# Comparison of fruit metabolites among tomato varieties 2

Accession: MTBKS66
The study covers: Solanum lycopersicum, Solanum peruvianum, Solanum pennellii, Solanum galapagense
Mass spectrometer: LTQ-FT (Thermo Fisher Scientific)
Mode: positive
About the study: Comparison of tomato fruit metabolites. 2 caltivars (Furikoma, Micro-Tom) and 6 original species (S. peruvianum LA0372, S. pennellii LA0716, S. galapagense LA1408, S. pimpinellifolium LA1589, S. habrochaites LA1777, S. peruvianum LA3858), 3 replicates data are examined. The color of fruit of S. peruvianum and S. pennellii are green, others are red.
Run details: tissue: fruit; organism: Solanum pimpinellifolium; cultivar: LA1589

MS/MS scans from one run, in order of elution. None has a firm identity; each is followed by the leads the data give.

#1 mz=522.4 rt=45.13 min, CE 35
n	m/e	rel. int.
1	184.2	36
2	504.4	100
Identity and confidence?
The ion is C26H53NO7P+. A better scan would help confirm this.

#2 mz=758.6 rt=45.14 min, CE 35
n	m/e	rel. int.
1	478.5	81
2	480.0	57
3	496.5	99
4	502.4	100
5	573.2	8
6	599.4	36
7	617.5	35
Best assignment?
Best ion formula, uncertain: C42H81NO8P+. A better scan would help confirm this. Confidence 0.73.

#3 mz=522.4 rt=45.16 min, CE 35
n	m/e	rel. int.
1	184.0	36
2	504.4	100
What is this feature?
Best ion formula, uncertain: C26H53NO7P+.

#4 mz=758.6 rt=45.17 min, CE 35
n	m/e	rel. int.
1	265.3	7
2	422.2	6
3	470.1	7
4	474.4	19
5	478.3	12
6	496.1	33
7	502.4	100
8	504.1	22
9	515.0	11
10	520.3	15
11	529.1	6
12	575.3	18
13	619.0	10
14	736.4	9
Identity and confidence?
Best ion formula, uncertain: C42H81NO8P+. A better scan would help confirm this. Confidence 0.73.

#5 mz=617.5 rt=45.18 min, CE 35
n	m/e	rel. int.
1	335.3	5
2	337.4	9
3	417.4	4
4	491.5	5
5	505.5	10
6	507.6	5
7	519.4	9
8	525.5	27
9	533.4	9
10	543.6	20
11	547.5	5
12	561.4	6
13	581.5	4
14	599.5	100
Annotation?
Assigned ions: 599.5 C39H67O4+, 525.5 C36H61O2+. Best ion formula, uncertain: C39H69O5+. Confidence 0.66.

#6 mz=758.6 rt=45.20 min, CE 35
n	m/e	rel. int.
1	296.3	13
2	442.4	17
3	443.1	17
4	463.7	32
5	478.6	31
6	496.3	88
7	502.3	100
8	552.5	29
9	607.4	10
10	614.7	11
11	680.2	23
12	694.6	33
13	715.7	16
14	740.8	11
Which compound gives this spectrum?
Best ion formula, uncertain: C42H81NO8P+. A better scan would help confirm this.

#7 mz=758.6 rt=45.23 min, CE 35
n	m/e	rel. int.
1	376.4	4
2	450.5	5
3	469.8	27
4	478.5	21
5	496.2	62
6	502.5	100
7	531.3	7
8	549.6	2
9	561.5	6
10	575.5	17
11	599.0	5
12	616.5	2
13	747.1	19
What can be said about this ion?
Best ion formula, uncertain: C42H81NO8P+. A better scan would help confirm this. Confidence 0.73.

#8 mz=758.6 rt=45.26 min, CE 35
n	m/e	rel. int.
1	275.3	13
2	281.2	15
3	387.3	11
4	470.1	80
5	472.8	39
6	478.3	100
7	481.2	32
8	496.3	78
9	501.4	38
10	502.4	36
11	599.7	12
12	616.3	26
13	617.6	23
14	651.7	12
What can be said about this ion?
Best ion formula, uncertain: C42H81NO8P+. A better scan would help confirm this.

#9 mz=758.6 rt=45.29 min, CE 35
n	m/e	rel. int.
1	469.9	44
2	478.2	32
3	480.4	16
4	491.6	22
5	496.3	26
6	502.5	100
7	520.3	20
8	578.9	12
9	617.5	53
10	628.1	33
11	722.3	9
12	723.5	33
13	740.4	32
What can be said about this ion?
Best ion formula, uncertain: C42H81NO8P+. A better scan would help confirm this.

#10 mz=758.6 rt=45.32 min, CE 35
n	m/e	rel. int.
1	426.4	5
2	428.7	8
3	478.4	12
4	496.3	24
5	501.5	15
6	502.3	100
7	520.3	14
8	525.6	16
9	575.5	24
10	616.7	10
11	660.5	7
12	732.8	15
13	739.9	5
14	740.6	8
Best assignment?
Best ion formula, uncertain: C42H81NO8P+. A better scan would help confirm this.

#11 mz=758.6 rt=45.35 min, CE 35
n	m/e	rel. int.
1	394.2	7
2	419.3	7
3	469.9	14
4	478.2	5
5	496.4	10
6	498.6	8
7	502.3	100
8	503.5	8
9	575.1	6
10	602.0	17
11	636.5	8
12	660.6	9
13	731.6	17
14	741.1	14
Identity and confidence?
Best ion formula, uncertain: C42H81NO8P+. A better scan would help confirm this.

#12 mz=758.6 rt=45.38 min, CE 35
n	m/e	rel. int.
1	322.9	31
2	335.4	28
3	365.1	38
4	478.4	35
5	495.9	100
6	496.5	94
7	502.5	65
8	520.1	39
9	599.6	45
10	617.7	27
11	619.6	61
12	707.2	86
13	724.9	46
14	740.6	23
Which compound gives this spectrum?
Best ion formula, uncertain: C42H81NO8P+. A better scan would help confirm this.

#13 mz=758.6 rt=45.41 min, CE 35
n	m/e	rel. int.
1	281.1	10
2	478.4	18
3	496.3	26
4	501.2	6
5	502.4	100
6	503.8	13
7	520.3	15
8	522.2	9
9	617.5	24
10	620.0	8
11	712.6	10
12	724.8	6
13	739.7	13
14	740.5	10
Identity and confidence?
Best ion formula, uncertain: C42H81NO8P+.

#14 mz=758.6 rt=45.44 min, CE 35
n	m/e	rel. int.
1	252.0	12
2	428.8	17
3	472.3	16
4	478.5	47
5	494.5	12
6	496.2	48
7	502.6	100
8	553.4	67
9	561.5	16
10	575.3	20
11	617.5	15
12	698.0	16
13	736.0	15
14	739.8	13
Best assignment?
Best ion formula, uncertain: C42H81NO8P+. A better scan would help confirm this.

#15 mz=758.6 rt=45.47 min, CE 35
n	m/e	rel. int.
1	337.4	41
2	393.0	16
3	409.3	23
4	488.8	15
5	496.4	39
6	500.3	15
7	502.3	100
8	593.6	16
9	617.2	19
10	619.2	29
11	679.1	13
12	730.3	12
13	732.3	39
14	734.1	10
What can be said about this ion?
Best ion formula, uncertain: C42H81NO8P+. A better scan would help confirm this.
